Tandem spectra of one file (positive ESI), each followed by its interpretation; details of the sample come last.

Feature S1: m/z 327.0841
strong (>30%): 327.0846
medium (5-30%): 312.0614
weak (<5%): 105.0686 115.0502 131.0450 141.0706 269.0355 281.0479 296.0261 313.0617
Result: C18H15O6+; most likely C18H14O6 as [M+H]+. No structure assigned. A better scan would help confirm this. Retention 1033 s.
Assigned peaks: 327.0846 C18H15O6+ precursor; 141.0706 C11H9+; 105.0686 C8H9+

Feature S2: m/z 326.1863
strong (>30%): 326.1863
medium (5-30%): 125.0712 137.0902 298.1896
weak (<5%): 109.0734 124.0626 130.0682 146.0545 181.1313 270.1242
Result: Mass differences fit CO to 298.1896, C4H8 to 270.1242. No confident formula. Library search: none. Retention 623 s.

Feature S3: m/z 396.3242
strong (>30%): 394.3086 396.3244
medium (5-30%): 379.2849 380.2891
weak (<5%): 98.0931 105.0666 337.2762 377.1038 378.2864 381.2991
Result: Ion formula probably C27H42NO+. Retention 717 s.

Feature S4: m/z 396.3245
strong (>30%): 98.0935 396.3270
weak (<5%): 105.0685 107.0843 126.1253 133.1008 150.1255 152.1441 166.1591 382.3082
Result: Ion formula probably C27H42NO+. Retention 773 s.

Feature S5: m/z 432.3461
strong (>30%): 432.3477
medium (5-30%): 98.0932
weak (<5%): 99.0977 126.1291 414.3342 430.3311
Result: Ion formula probably C27H46NO3+. Retention 621 s.

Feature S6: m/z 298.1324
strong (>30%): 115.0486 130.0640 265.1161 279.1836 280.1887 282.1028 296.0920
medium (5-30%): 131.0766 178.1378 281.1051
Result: Mass differences fit NH3 to 281.1051. No confident formula. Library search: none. Retention 772 s.

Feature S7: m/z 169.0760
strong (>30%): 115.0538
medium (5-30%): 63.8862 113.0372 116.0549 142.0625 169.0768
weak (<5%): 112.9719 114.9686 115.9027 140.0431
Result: C11H9N2+; most likely C11H8N2 as [M+H]+. No structure assigned. Likely class: Indoles and derivatives. Retention 666 s.
Chance of each structure for C11H8N2 [M+H]+: 0.06 Norharman, c1ccc2c(c1)[nH]c1cnccc12; 0.05 Carboline, c1ccc2c(c1)[nH]c1ncccc12; 0.89 something else
Assigned peaks: 169.0768 C11H9N2+ precursor; 115.0538 C9H7+; 113.0372 C9H5+

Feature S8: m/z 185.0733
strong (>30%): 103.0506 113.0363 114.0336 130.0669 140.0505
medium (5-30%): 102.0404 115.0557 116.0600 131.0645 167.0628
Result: Mass differences fit H2O to 167.0628, CH3NO to 140.0505. No confident formula. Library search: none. Retention 667 s.

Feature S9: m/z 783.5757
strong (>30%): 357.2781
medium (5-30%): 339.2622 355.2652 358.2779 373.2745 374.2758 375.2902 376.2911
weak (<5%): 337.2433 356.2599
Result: [M+H]+ of C48H78O8; a weak lead is CC(CCC(=O)O)C1CCC2C3C(O)CC4CC(OC(=O)CCC(C)C5CCC6C7C(O)CC8CC(O)CCC8(C)C7CC(O)C56C)CCC4(C)C3CCC12C or something close to it. Retention 1235 s.
Chance of each structure for C48H78O8 [M+H]+: 0.38 CC(CCC(=O)O)C1CCC2C3C(O)CC4CC(OC(=O)CCC(C)C5CCC6C7C(O)CC8CC(O)CCC8(C)C7CC(O)C56C)CCC4(C)C3CCC12C; 0.10 CC(CCC(=O)OC1CCC2(C)C(C1)CC(O)C1C2CC(O)C2(C)C(C(C)CCC(=O)O)CCC12)C1CCC2C3CCC4CC(O)CCC4(C)C3CC(O)C12C; 0.07 CC(CCC(=O)OC1CCC2(C)C(C1)CC(O)C1C2CC(O)C2(C)C(C(C)CCC(=O)O)CCC12)C1CCC2C3C(O)CC4CC(O)CCC4(C)C3CCC12C; 0.45 something else
Assigned peaks: 375.2902 C24H39O3+; 373.2745 C24H37O3+; 357.2781 C24H37O2+; 355.2652 C24H35O2+

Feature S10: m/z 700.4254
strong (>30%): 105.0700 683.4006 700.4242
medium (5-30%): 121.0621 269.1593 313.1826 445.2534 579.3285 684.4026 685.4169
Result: Mass differences fit NH3 to 683.4006. Formula candidates: C34H63NNaO12+ (score 0.08, explains 96%). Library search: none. Retention 1179 s.

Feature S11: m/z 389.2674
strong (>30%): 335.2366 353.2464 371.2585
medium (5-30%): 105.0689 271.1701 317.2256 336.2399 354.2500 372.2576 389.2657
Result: C24H37O4+; most likely C24H36O4 as [M+H]+. No structure assigned. Likely class: Steroids and steroid derivatives. Retention 900 s.
Assigned peaks: 389.2657 C24H37O4+ precursor; 371.2585 C24H35O3+; 353.2464 C24H33O2+; 335.2366 C24H31O+; 317.2256 C24H29+; 271.1701 C18H23O2+; 105.0689 C8H9+

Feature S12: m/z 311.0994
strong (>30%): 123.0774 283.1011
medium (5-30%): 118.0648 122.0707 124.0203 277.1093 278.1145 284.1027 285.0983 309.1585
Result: C16H15N4OS+; most likely C16H14N4OS as [M+H]+. No structure assigned. Retention 706 s.
Assigned peaks: 283.1011 C15H15N4S+; 277.1093 C16H13N4O+; 124.0203 C6H6NS+; 122.0707 C6H8N3+; 118.0648 C8H8N+

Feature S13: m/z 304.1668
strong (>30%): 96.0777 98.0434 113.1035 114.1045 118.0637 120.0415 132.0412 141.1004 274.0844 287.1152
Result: No confident formula. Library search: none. Retention 682 s.

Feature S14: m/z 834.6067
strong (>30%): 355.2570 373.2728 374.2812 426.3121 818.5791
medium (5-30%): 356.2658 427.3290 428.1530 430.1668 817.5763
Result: Ion formula probably C48H84NO10+. Retention 984 s.
Assigned peaks: 818.5791 C47H80NO10+; 817.5763 C48H81O10+; 428.1530 C19H26NO10+; 426.3121 C31H40N+; 374.2812 C27H36N+; 373.2728 C24H37O3+

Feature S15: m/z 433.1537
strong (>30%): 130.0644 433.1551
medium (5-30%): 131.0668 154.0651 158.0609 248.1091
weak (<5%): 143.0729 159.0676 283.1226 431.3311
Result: Formula candidates: C20H25N4O5S+ (score 0.16, explains 92%). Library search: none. Retention 692 s.

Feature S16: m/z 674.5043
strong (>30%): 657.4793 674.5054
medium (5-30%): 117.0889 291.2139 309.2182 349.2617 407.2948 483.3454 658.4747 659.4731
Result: Mass differences fit NH3 to 657.4793. Formula candidates: C39H68N3O6+ (score 0.13, explains 89%). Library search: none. Retention 1213 s.

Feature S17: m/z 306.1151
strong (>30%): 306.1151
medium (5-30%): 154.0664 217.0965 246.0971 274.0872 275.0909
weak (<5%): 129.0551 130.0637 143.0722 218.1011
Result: Mass differences fit CH4O to 274.0872. No confident formula. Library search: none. Retention 663 s.

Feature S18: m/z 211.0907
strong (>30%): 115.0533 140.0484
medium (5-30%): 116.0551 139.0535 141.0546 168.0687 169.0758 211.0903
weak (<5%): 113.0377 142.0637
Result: Formula candidates: C10H15N2OS+ (score 0.20, explains 46%). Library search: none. Retention 977 s.

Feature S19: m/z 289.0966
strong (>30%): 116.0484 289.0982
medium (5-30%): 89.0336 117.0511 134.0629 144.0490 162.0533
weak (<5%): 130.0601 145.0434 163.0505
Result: Formula candidates: C10H17N4O4S+ (score 0.11, explains 94%). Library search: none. Retention 738 s.

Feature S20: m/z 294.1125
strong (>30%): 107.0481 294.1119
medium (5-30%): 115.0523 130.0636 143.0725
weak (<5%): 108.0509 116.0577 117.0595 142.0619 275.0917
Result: Formula candidates: C10H20N3O5S+ (score 0.09, explains 88%). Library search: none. Retention 678 s.

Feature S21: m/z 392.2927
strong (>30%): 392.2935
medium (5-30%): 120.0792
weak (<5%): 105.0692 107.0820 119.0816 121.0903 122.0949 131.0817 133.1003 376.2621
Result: Formula candidates: C22H38N3O3+ (score 0.17, explains 91%). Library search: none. Retention 699 s.

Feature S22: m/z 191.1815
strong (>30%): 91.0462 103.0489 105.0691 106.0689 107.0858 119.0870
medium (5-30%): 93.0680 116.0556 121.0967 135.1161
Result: Fragments with one fitting formula: 107.0858 C8H11+. No confident formula. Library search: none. Retention 1190 s.

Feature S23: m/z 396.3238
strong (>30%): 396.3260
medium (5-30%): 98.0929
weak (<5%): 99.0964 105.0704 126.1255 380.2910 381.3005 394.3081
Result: Ion formula C27H42NO+; adduct and structure open. Retention 771 s.

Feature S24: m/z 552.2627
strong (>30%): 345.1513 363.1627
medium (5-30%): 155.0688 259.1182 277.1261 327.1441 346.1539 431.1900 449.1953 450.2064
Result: Formula candidates: C31H38NO8+ (score 0.10, explains 98%). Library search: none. Retention 932 s.

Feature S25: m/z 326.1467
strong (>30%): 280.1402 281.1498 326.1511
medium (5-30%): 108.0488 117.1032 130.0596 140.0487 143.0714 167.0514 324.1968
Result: Mass differences fit CH2O2 to 280.1402. Fragments with one fitting formula: 117.1032 C5H13N2O+. Formula candidates: C18H20N3O3+ (score 0.16, explains 70%); C13H20N5O5+ (score 0.12, explains 72%). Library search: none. Retention 924 s.

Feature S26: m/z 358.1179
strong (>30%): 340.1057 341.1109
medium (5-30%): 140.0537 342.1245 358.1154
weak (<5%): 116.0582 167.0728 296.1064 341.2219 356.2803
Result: Mass differences fit H2O to 340.1057. Formula candidates: C21H16N3O3+ (score 0.56, explains 68%). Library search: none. Retention 936 s.

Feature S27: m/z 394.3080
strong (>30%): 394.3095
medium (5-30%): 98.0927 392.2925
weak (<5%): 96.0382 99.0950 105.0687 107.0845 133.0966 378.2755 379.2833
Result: C27H40NO+; most likely C27H39NO as [M+H]+. No structure assigned. Retention 899 s.

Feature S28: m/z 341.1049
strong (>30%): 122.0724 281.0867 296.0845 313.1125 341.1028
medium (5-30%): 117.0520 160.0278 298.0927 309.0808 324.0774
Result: Mass differences fit NH3 to 324.0774, CH3NO to 296.0845. No confident formula. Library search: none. Retention 714 s.

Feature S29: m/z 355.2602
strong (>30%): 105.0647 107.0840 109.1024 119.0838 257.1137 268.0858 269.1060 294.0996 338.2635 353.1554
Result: Fragments with one fitting formula: 109.1024 C8H13+. No confident formula. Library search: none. Retention 817 s.

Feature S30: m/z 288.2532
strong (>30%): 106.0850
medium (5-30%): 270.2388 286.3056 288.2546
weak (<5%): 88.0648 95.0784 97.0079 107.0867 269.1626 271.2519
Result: [M+H]+ of C16H33NO3; a weak lead is Lauryl diethanolamide, CCCCCCCCCCCC(=O)N(CCO)CCO or something close to it. Likely class: Fatty Acyls. Retention 1184 s.
Chance of each structure for C16H33NO3 [M+H]+: 0.58 Lauryl diethanolamide, CCCCCCCCCCCC(=O)N(CCO)CCO; 0.42 something else
Assigned peaks: 288.2546 C16H34NO3+ precursor; 270.2388 C16H32NO2+; 106.0850 C4H12NO2+

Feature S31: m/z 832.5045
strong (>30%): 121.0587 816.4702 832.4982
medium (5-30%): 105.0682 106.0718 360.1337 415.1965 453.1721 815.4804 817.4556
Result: Mass differences fit NH3 to 815.4804. No confident formula. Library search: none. Retention 1176 s.

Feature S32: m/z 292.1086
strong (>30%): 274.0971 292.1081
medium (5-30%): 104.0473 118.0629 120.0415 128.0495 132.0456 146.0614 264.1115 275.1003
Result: C17H14N3O2+; most likely C17H13N3O2 as [M+H]+. No structure assigned. Retention 701 s.
Chance of each structure for C17H13N3O2 [M+H]+: 0.06 O=c1c2ccccc2nc2n1C1Nc3ccccc3C1(O)C2; 0.05 OC1=Nc2ccccc2C1Cc1nc(O)c2ccccc2n1 (in silico); 0.89 something else
Assigned peaks: 292.1081 C17H14N3O2+ precursor; 274.0971 C17H12N3O+; 264.1115 C16H14N3O+; 132.0456 C8H6NO+; 128.0495 C9H6N+; 118.0629 C8H8N+; 104.0473 C7H6N+

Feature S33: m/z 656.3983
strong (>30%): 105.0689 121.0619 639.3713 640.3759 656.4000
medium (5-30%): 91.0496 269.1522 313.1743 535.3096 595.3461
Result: Mass differences fit NH3 to 639.3713. No confident formula. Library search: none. Retention 1180 s.

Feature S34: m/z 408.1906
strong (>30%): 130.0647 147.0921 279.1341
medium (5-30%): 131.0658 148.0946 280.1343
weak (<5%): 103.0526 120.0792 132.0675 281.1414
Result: Formula candidates: C23H26N3O4+ (score 0.25, explains 94%). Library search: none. Retention 603 s.

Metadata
Sample origin: Bacteria (unidentified marine isolate)
MS platform: micrOTOF-Q II
Medium: A1 liquid medium
Extract: ethyl acetate
Insecticidal activity class: C
Material: bacterial culture extract
Method: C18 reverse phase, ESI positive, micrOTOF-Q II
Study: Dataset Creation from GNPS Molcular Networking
Keywords: Marine, Bacteria
